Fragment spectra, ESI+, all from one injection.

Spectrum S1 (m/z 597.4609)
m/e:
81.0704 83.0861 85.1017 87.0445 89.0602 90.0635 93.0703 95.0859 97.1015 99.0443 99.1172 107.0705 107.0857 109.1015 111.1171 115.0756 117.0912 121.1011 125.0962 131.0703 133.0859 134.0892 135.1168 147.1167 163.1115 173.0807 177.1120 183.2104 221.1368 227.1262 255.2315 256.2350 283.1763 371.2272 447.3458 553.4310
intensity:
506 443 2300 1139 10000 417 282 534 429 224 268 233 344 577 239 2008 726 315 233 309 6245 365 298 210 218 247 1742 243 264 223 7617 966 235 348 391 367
Low-mass fragments fit 133.0859 C6H13O3+, 117.0912 C6H13O2+, 115.0756 C6H11O2+, 109.1015 C8H13+, 95.0859 C7H11+, 89.0602 C4H9O2+, 87.0445 C4H7O2+, 85.1017 C6H13+, 81.0704 C6H9+. Candidate ion formulas, none certain: C30H66N2O7P+ (score 0.22, explains 85%). Eluted at 5.6 min.

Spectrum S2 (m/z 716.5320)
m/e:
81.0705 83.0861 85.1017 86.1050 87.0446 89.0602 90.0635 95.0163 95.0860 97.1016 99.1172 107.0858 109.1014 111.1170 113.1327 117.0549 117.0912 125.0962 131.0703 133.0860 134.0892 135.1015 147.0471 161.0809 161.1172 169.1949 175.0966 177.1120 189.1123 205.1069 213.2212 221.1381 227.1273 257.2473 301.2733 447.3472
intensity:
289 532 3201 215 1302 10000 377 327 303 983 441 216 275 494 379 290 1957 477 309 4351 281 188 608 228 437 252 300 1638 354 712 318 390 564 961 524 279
Low-mass fragments fit 133.0860 C6H13O3+, 117.0912 C6H13O2+, 97.1016 C7H13+, 89.0602 C4H9O2+, 87.0446 C4H7O2+, 85.1017 C6H13+, 83.0861 C6H11+. Candidate ion formulas, none certain: C39H74NO10+ (score 0.46, explains 93%). Eluted at 5.6 min.

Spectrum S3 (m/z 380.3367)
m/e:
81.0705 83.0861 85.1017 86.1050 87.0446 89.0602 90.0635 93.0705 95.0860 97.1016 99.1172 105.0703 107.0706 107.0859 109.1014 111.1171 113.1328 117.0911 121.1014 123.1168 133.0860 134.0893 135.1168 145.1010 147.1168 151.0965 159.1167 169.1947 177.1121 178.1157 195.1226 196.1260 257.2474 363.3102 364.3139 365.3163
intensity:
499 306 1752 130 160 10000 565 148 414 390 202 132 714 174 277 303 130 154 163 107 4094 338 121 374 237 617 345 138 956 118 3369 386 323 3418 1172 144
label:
[C6H9+] - [C6H13+] - - - - - [C7H11+] - - - [C4H11O3+] - - - - - - - - - - - - [C6H15O4+] - - - - [C8H19O5+] - - [C20H43O5+ loss of NH3] - -
[M+NH4]+ of C20H42O5; probably 3,6,9,12-Tetraoxatetracosan-1-ol, CCCCCCCCCCCCOCCOCCOCCOCCO or a near isomer. Likely class: Organooxygen compounds. Eluted at 5.6 min.
Possible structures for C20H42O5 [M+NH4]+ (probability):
0.72 3,6,9,12-Tetraoxatetracosan-1-ol, CCCCCCCCCCCCOCCOCCOCCOCCO
0.06 2-[2-[2-[2-(3-methylundecoxy)ethoxy]ethoxy]ethoxy]ethanol, CCCCCCCCC(C)CCOCCOCCOCCOCCO
0.22 something else

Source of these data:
Source given for the study: environmental samples
Instrument: Q-Exactive
Preparation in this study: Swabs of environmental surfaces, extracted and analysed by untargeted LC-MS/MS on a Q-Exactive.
Setting: human habitat
Material: environmental swab
Study: MS Human Habitat Group 2
Tags: Human habitat, metabolomics, meta-metabolomics
Accession: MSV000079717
